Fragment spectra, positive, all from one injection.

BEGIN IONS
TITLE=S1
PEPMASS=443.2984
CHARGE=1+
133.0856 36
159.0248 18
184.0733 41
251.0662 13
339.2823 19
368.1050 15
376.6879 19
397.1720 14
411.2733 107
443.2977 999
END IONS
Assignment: Precursor loses CH4O to 411.2733. Formula candidates: C22H44NaO7+ (52% of fragment height). It comes off at 225 s.

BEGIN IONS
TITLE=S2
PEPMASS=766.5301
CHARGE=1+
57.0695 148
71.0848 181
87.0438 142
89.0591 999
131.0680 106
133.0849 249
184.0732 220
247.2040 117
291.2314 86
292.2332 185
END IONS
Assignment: Best ion formula, uncertain: C39H76NO13+. (p = 0.84). It comes off at 236 s.
Peaks:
m/z 57.0695 C4H9+
m/z 71.0848 C5H11+
m/z 87.0438 C4H7O2+
m/z 89.0591 C4H9O2+
m/z 133.0849 C6H13O3+
m/z 184.0732 C9H12O4+•
m/z 291.2314 C19H31O2+
Candidates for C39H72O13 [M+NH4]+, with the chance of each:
CCCCCCCCCc1ccc(OCCOCCOCCOCCOCCOCCOCCOCCOCCOCCOCCOCCO)cc1: 15%
not listed: 85%

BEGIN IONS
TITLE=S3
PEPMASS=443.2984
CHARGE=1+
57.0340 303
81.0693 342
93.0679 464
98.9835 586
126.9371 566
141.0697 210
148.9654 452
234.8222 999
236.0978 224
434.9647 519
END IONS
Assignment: Fragments with one fitting formula: 141.0697 C11H9+, 81.0693 C6H9+, 57.0340 C3H5O+. It comes off at 224 s.

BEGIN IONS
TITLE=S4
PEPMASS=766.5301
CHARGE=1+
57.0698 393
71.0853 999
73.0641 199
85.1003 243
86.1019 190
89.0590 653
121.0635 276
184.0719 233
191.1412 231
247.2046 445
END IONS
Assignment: Ion C39H76NO13+, likely [M+NH4]+ of C39H72O13; structure open. (p = 0.75). It comes off at 236 s.
Peaks:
m/z 57.0698 C4H9+
m/z 71.0853 C5H11+
m/z 73.0641 C4H9O+
m/z 85.1003 C6H13+
m/z 89.0590 C4H9O2+
m/z 184.0719 C9H12O4+•
m/z 247.2046 C17H27O+
Candidates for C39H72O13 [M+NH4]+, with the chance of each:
CCCCCCCCCc1ccc(OCCOCCOCCOCCOCCOCCOCCOCCOCCOCCOCCOCCO)cc1: 44%
CCC(C)CCC(CC)c1ccc(OCCOCCOCCOCCOCCOCCOCCOCCOCCOCCOCCOCCO)cc1: 3%
not listed: 53%

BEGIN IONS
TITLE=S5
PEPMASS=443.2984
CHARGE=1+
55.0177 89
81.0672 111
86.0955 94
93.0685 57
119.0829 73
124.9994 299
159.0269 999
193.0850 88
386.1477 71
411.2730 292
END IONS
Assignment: Precursor loses CH4O to 411.2730. Fragments with one fitting formula: 86.0955 C5H12N+, 55.0177 C3H3O+. Formula candidates: C22H44NaO7+ (64% of fragment height). It comes off at 226 s.

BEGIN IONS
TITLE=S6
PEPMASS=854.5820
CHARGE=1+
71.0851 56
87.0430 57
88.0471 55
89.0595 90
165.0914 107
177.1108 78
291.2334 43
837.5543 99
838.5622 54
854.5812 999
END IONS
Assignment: Precursor loses NH3 to 837.5543. Fragments with one fitting formula: 89.0595 C4H9O2+, 71.0851 C5H11+. Commonly read as 89.0595 (polyethylene glycol unit), though other structures fit. It comes off at 234 s.

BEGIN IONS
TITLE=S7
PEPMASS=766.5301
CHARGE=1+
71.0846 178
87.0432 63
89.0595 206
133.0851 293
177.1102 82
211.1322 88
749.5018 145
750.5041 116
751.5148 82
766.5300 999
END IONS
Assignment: Ion C39H76NO13+, likely [M+NH4]+ of C39H72O13; structure open. (p = 0.79). It comes off at 238 s.
Peaks:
m/z 71.0846 C5H11+
m/z 87.0432 C4H7O2+
m/z 89.0595 C4H9O2+
m/z 133.0851 C6H13O3+
m/z 211.1322 C12H19O3+
m/z 749.5018 C39H73O13+
m/z 766.5300 C39H76NO13+ (precursor)
Candidates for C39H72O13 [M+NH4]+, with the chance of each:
CCCCCCCCCc1ccc(OCCOCCOCCOCCOCCOCCOCCOCCOCCOCCOCCOCCO)cc1: 38%
not listed: 62%

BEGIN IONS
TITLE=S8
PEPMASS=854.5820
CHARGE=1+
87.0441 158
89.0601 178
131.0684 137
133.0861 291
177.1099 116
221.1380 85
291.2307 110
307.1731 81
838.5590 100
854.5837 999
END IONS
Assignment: Tentatively CCCCCCCCCc1ccc(OCCOCCOCCOCCOCCOCCOCCOCCOCCOCCOCCOCCOCCOCCO)cc1 (C43H80O15, [M+NH4]+). This scan alone may not settle the call. (p = 0.62). It comes off at 235 s.
Peaks:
m/z 87.0441 C4H7O2+
m/z 89.0601 C4H9O2+
m/z 133.0861 C6H13O3+
m/z 221.1380 C10H21O5+
m/z 291.2307 C19H31O2+
m/z 854.5837 C43H84NO15+ (precursor)
Candidates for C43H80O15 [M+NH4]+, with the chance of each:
CCCCCCCCCc1ccc(OCCOCCOCCOCCOCCOCCOCCOCCOCCOCCOCCOCCOCCOCCO)cc1: 62%
not listed: 38%

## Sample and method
Sample origin: Tunicata
Acquired on: 6545 Q-TOF LC/MS
Preparation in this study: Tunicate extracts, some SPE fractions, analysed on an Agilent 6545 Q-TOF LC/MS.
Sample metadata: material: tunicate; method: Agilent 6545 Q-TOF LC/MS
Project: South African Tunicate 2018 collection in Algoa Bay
